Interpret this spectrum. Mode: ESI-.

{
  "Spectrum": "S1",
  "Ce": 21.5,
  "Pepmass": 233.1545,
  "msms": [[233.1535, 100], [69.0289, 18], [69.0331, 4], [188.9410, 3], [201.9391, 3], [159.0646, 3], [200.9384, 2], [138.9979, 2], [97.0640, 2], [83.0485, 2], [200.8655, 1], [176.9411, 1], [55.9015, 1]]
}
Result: Likely inorganic or metal-containing ion. This scan alone may not settle the call. Retention 27.2 min.

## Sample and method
Species: Solanum lycopersicum
Mass spectrometer: Thermo Q Exactive Plus Orbitrap
Material: roots
Strain: Moneymaker
Treatment: control (no waterlogging)
Method: C30 reversed phase, negative mode
Extract: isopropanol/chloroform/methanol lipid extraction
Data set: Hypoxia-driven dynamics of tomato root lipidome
